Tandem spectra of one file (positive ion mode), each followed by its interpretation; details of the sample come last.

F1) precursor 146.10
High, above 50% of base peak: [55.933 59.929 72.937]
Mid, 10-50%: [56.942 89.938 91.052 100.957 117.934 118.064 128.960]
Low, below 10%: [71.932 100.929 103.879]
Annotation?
Reads as inorganic or metal-containing ion. Estimated probability 0.80. Elutes at 6.7 min.

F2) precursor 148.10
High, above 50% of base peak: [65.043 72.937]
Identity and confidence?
Reads as inorganic or metal-containing ion. A better scan would help confirm this. Estimated probability 0.78. Elutes at 6.7 min.

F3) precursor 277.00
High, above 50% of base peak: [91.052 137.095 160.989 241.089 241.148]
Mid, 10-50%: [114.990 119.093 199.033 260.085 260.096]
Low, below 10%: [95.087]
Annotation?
Reads as inorganic or metal-containing ion. A better scan would help confirm this. Estimated probability 0.78. Elutes at 6.7 min.

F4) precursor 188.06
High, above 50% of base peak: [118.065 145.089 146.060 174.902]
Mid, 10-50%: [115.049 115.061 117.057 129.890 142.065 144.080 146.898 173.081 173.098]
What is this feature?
Reads as inorganic or metal-containing ion. A better scan would help confirm this. Estimated probability 0.78. Elutes at 6.7 min.

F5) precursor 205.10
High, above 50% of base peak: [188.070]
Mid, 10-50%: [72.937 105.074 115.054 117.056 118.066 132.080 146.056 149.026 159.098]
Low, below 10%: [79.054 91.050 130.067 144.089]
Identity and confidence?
Fragments with one fitting formula: 115.054 C9H7+. No confident formula. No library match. The spectrum may be mixed. Elutes at 6.7 min.

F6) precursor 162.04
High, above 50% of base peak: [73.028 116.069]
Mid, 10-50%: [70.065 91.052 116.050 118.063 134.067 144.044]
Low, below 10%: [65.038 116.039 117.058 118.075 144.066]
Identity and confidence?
No confident formula. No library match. Elutes at 6.7 min.

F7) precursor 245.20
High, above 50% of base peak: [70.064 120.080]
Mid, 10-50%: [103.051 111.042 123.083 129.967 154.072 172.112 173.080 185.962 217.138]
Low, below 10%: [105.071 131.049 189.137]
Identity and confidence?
Reads as inorganic or metal-containing ion. A better scan would help confirm this. Estimated probability 0.78. Elutes at 6.7 min.

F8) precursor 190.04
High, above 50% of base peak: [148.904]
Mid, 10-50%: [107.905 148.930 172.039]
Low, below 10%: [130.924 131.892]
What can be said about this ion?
Reads as inorganic or metal-containing ion. Estimated probability 0.80. Elutes at 6.7 min.

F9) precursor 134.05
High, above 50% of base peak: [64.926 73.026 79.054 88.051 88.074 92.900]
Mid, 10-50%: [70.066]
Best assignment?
Reads as inorganic or metal-containing ion. A better scan would help confirm this. Estimated probability 0.78. Elutes at 6.7 min.

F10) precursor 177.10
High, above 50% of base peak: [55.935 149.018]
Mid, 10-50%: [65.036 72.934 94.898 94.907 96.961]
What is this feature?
Reads as inorganic or metal-containing ion. A better scan would help confirm this. Estimated probability 0.78. Elutes at 6.7 min.

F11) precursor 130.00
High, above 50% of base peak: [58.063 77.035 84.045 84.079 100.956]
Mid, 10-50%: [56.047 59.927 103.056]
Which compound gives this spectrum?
Reads as inorganic or metal-containing ion. A better scan would help confirm this. Estimated probability 0.78. Elutes at 6.7 min.

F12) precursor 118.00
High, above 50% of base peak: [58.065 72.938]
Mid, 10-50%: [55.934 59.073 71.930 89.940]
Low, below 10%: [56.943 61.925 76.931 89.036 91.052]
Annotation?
Reads as inorganic or metal-containing ion. Estimated probability 0.80. Elutes at 6.7 min.

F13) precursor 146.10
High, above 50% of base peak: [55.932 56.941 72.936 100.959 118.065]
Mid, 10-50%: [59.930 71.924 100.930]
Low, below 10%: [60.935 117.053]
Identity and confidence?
Reads as inorganic or metal-containing ion. Estimated probability 0.80. Elutes at 6.7 min.

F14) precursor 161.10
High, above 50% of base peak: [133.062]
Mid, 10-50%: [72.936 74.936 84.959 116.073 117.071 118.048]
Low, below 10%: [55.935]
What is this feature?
Reads as inorganic or metal-containing ion. A better scan would help confirm this. Estimated probability 0.78. Elutes at 6.7 min.

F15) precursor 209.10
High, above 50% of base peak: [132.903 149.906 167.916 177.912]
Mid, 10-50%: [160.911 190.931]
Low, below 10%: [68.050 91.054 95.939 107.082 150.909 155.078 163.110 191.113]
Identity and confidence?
Reads as inorganic or metal-containing ion. Estimated probability 0.80. Elutes at 6.7 min.

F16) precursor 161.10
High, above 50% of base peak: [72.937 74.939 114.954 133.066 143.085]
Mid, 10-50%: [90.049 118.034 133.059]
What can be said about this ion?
Reads as inorganic or metal-containing ion. A better scan would help confirm this. Estimated probability 0.78. Elutes at 6.7 min.

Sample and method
Sample origin: Mus musculus
Acquired on: ABI Sciex 5600 TripleTOF
Run details: genotype: Ahr heterozygous (Ahr+/-); treatment: none (chow diet); material: serum; chromatography: Reversed phase; ACQUITY UPLC BEH C18 (100 x 2.1mm,1.7um)
Data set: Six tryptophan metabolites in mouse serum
